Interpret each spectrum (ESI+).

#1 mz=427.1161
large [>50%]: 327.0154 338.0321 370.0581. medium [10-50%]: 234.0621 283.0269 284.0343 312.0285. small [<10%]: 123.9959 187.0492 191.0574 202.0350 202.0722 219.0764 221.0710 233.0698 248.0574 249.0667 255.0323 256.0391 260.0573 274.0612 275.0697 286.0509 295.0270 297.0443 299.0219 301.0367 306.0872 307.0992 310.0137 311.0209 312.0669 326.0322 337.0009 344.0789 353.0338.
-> Lenvatinib, COc1cc2nccc(Oc3ccc(NC(=O)NC4CC4)c(Cl)c3)c2cc1C(N)=O; C21H19ClN4O4, [M+H]+. No standard was run. Class: Benzene and substituted derivatives. (p = 0.99).
Fragment ions: m/z 187.0492 C10H7N2O2+ | m/z 221.0710 C14H9N2O+ | m/z 249.0667 C14H14ClO2+ | m/z 255.0323 C14H8ClN2O+ | m/z 283.0269 C15H8ClN2O2+ | m/z 284.0343 C15H9ClN2O2+• | m/z 295.0270 C16H8ClN2O2+ | m/z 301.0367 C15H10ClN2O3+ | m/z 311.0209 C16H8ClN2O3+ | m/z 312.0285 C16H9ClN2O3+• | m/z 338.0321 C17H9ClN3O3+ loss of C4H11NO | m/z 370.0581 C18H13ClN3O4+ loss of C3H7N
Ranked candidates for C21H19ClN4O4 [M+H]+: Lenvatinib, COc1cc2nccc(Oc3ccc(NC(=O)NC4CC4)c(Cl)c3)c2cc1C(N)=O (99%) | not listed (1%)

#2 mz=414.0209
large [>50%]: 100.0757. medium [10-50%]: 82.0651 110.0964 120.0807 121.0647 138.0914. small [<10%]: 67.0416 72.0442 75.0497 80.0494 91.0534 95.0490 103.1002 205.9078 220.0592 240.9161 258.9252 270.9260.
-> [M+H]+ of C16H17BrClN3O3, probably Halofuginone, O=C(CC1NCCCC1O)Cn1cnc2cc(Br)c(Cl)cc2c1=O. Class: Diazanaphthalenes. (p = 0.77).
Fragment ions: m/z 82.0651 C5H8N+ | m/z 95.0490 C6H7O+ | m/z 100.0757 C5H10NO+ | m/z 110.0964 C7H12N+ | m/z 120.0807 C8H10N+ | m/z 121.0647 C8H9O+ | m/z 138.0914 C8H12NO+
Ranked candidates for C16H17BrClN3O3 [M+H]+: Halofuginone, O=C(CC1NCCCC1O)Cn1cnc2cc(Br)c(Cl)cc2c1=O (77%) | O=c1c2cc(Br)c(Cl)cc2ncn1CC1(O)CC2NCCCC2O1 (5%) | not listed (18%)

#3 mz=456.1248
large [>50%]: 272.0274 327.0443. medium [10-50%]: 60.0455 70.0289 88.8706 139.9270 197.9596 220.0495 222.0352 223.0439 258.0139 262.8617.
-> [M+H]+ of C22H22ClN5O2S, probably Apafant, Cc1nnc2n1-c1sc(CCC(=O)N3CCOCC3)cc1C(c1ccccc1Cl)=NC2.

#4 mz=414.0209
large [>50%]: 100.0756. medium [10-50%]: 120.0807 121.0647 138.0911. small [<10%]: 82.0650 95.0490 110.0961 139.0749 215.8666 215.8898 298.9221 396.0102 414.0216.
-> [M+H]+ of C16H17BrClN3O3, probably Halofuginone, O=C(CC1NCCCC1O)Cn1cnc2cc(Br)c(Cl)cc2c1=O. Class: Diazanaphthalenes. (p = 0.78).
Fragment ions: m/z 95.0490 C6H7O+ | m/z 100.0756 C5H10NO+ | m/z 120.0807 C8H10N+ | m/z 121.0647 C8H9O+ | m/z 138.0911 C8H12NO+ | m/z 396.0102 C16H16BrClN3O2+ loss of H2O | m/z 414.0216 C16H18BrClN3O3+ (precursor)
Ranked candidates for C16H17BrClN3O3 [M+H]+: Halofuginone, O=C(CC1NCCCC1O)Cn1cnc2cc(Br)c(Cl)cc2c1=O (78%) | O=c1c2cc(Br)c(Cl)cc2ncn1CC1(O)CC2NCCCC2O1 (5%) | not listed (17%)

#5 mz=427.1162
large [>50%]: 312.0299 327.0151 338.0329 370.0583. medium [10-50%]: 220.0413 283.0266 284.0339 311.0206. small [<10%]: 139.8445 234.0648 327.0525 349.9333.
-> Lenvatinib, COc1cc2nccc(Oc3ccc(NC(=O)NC4CC4)c(Cl)c3)c2cc1C(N)=O; C21H19ClN4O4, [M+H]+. No standard was run. Class: Benzene and substituted derivatives. (p = 0.99).
Fragment ions: m/z 283.0266 C15H8ClN2O2+ | m/z 284.0339 C15H9ClN2O2+• | m/z 311.0206 C16H8ClN2O3+ | m/z 312.0299 C16H9ClN2O3+• | m/z 327.0525 C17H12ClN2O3+ | m/z 338.0329 C17H9ClN3O3+ loss of C4H11NO | m/z 370.0583 C18H13ClN3O4+ loss of C3H7N
Ranked candidates for C21H19ClN4O4 [M+H]+: Lenvatinib, COc1cc2nccc(Oc3ccc(NC(=O)NC4CC4)c(Cl)c3)c2cc1C(N)=O (99%) | not listed (1%)

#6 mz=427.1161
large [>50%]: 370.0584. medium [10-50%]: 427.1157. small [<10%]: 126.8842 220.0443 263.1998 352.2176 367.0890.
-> [M+H]+ of C21H19ClN4O4; best candidate, uncertain: Lenvatinib, COc1cc2nccc(Oc3ccc(NC(=O)NC4CC4)c(Cl)c3)c2cc1C(N)=O. (p = 0.62).
Fragment ions: m/z 370.0584 C18H13ClN3O4+ loss of C3H7N | m/z 427.1157 C21H20ClN4O4+ (precursor)
Ranked candidates for C21H19ClN4O4 [M+H]+: Lenvatinib, COc1cc2nccc(Oc3ccc(NC(=O)NC4CC4)c(Cl)c3)c2cc1C(N)=O (62%) | not listed (38%)

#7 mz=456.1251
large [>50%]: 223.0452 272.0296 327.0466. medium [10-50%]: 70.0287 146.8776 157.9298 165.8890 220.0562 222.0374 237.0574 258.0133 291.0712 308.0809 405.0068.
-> [M+H]+ of C22H22ClN5O2S, probably Apafant, Cc1nnc2n1-c1sc(CCC(=O)N3CCOCC3)cc1C(c1ccccc1Cl)=NC2. Class: Benzodiazepines. (p = 0.88).
Fragment ions: m/z 70.0287 C3H4NO+ | m/z 220.0562 C9H15ClNOS+ | m/z 222.0374 C14H8NS+ | m/z 223.0452 C14H9NS+• | m/z 237.0574 C7H14ClN4OS+ | m/z 258.0133 C14H9ClNS+ | m/z 272.0296 C15H11ClNS+ | m/z 291.0712 C15H16ClN2S+ | m/z 327.0466 C16H12ClN4S+
Ranked candidates for C22H22ClN5O2S [M+H]+: Apafant, Cc1nnc2n1-c1sc(CCC(=O)N3CCOCC3)cc1C(c1ccccc1Cl)=NC2 (88%) | not listed (12%)

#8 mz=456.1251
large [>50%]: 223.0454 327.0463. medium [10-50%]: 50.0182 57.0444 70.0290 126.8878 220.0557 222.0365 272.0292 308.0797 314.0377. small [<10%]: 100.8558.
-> [M+H]+ of C22H22ClN5O2S, probably Apafant, Cc1nnc2n1-c1sc(CCC(=O)N3CCOCC3)cc1C(c1ccccc1Cl)=NC2. Class: Benzodiazepines. (p = 0.89).
Fragment ions: m/z 57.0444 C2H5N2+ | m/z 70.0290 C3H4NO+ | m/z 220.0557 C9H15ClNOS+ | m/z 222.0365 C14H8NS+ | m/z 223.0454 C14H9NS+• | m/z 272.0292 C15H11ClNS+ | m/z 314.0377 C15H11ClN4S+• | m/z 327.0463 C16H12ClN4S+
Ranked candidates for C22H22ClN5O2S [M+H]+: Apafant, Cc1nnc2n1-c1sc(CCC(=O)N3CCOCC3)cc1C(c1ccccc1Cl)=NC2 (89%) | not listed (11%)

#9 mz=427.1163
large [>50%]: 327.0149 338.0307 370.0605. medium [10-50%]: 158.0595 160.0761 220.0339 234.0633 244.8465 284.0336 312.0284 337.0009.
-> Lenvatinib, COc1cc2nccc(Oc3ccc(NC(=O)NC4CC4)c(Cl)c3)c2cc1C(N)=O; C21H19ClN4O4, [M+H]+. No standard was run.

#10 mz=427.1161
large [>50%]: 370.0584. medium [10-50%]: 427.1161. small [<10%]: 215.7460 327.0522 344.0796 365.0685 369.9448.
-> [M+H]+ of C21H19ClN4O4, probably Lenvatinib, COc1cc2nccc(Oc3ccc(NC(=O)NC4CC4)c(Cl)c3)c2cc1C(N)=O. (p = 0.83).
Fragment ions: m/z 370.0584 C18H13ClN3O4+ loss of C3H7N | m/z 427.1161 C21H20ClN4O4+ (precursor)
Ranked candidates for C21H19ClN4O4 [M+H]+: Lenvatinib, COc1cc2nccc(Oc3ccc(NC(=O)NC4CC4)c(Cl)c3)c2cc1C(N)=O (83%) | COc1cc2nccc(Oc3ccc(NC(=O)NC4CC4)c(Cl)c3)c2cc1NC=O (3%) | not listed (14%)

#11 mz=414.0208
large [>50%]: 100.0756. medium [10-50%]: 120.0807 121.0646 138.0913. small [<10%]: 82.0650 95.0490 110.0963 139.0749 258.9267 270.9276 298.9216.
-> [M+H]+ of C16H17BrClN3O3, probably Halofuginone, O=C(CC1NCCCC1O)Cn1cnc2cc(Br)c(Cl)cc2c1=O. Class: Diazanaphthalenes. (p = 0.79).
Fragment ions: m/z 95.0490 C6H7O+ | m/z 100.0756 C5H10NO+ | m/z 110.0963 C7H12N+ | m/z 120.0807 C8H10N+ | m/z 121.0646 C8H9O+ | m/z 138.0913 C8H12NO+
Ranked candidates for C16H17BrClN3O3 [M+H]+: Halofuginone, O=C(CC1NCCCC1O)Cn1cnc2cc(Br)c(Cl)cc2c1=O (79%) | O=c1c2cc(Br)c(Cl)cc2ncn1CC1(O)CC2NCCCC2O1 (5%) | not listed (16%)

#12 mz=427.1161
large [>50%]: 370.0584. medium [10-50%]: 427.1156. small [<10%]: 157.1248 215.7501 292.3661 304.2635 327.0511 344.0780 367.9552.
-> [M+H]+ of C21H19ClN4O4, probably Lenvatinib, COc1cc2nccc(Oc3ccc(NC(=O)NC4CC4)c(Cl)c3)c2cc1C(N)=O. (p = 0.83).
Fragment ions: m/z 370.0584 C18H13ClN3O4+ loss of C3H7N | m/z 427.1156 C21H20ClN4O4+ (precursor)
Ranked candidates for C21H19ClN4O4 [M+H]+: Lenvatinib, COc1cc2nccc(Oc3ccc(NC(=O)NC4CC4)c(Cl)c3)c2cc1C(N)=O (83%) | COc1cc2nccc(Oc3ccc(NC(=O)NC4CC4)c(Cl)c3)c2cc1NC=O (3%) | not listed (14%)

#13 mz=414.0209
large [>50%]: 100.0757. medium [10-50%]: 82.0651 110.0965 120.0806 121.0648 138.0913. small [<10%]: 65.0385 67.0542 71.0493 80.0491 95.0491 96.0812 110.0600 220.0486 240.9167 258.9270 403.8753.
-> [M+H]+ of C16H17BrClN3O3, probably Halofuginone, O=C(CC1NCCCC1O)Cn1cnc2cc(Br)c(Cl)cc2c1=O. Class: Diazanaphthalenes. (p = 0.77).
Fragment ions: m/z 82.0651 C5H8N+ | m/z 95.0491 C6H7O+ | m/z 100.0757 C5H10NO+ | m/z 110.0965 C7H12N+ | m/z 120.0806 C8H10N+ | m/z 121.0648 C8H9O+ | m/z 138.0913 C8H12NO+ | m/z 258.9270 C8H5BrClN2O+
Ranked candidates for C16H17BrClN3O3 [M+H]+: Halofuginone, O=C(CC1NCCCC1O)Cn1cnc2cc(Br)c(Cl)cc2c1=O (77%) | O=c1c2cc(Br)c(Cl)cc2ncn1CC1(O)CC2NCCCC2O1 (5%) | not listed (18%)

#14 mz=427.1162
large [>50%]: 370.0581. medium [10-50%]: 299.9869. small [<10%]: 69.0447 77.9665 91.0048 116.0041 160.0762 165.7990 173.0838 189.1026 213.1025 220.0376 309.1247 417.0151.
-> [M+H]+ of C21H19ClN4O4, probably Lenvatinib, COc1cc2nccc(Oc3ccc(NC(=O)NC4CC4)c(Cl)c3)c2cc1C(N)=O. (p = 0.89).
Fragment ions: m/z 189.1026 C11H13N2O+ | m/z 370.0581 C18H13ClN3O4+ loss of C3H7N
Ranked candidates for C21H19ClN4O4 [M+H]+: Lenvatinib, COc1cc2nccc(Oc3ccc(NC(=O)NC4CC4)c(Cl)c3)c2cc1C(N)=O (89%) | not listed (11%)

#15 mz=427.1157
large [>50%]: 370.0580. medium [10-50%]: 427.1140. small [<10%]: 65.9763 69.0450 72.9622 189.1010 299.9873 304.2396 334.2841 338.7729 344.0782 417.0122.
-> [M+H]+ of C21H19ClN4O4, probably Lenvatinib, COc1cc2nccc(Oc3ccc(NC(=O)NC4CC4)c(Cl)c3)c2cc1C(N)=O. (p = 0.90).
Fragment ions: m/z 370.0580 C18H13ClN3O4+ loss of C3H7N | m/z 427.1140 C21H20ClN4O4+ (precursor)
Ranked candidates for C21H19ClN4O4 [M+H]+: Lenvatinib, COc1cc2nccc(Oc3ccc(NC(=O)NC4CC4)c(Cl)c3)c2cc1C(N)=O (90%) | not listed (10%)

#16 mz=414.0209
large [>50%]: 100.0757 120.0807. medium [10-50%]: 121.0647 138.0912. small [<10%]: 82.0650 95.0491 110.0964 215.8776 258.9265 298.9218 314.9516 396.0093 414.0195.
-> [M+H]+ of C16H17BrClN3O3, probably Halofuginone, O=C(CC1NCCCC1O)Cn1cnc2cc(Br)c(Cl)cc2c1=O. Class: Diazanaphthalenes. (p = 0.78).
Fragment ions: m/z 95.0491 C6H7O+ | m/z 100.0757 C5H10NO+ | m/z 120.0807 C8H10N+ | m/z 121.0647 C8H9O+ | m/z 138.0912 C8H12NO+ | m/z 414.0195 C16H18BrClN3O3+ (precursor)
Ranked candidates for C16H17BrClN3O3 [M+H]+: Halofuginone, O=C(CC1NCCCC1O)Cn1cnc2cc(Br)c(Cl)cc2c1=O (78%) | O=c1c2cc(Br)c(Cl)cc2ncn1CC1(O)CC2NCCCC2O1 (5%) | not listed (17%)
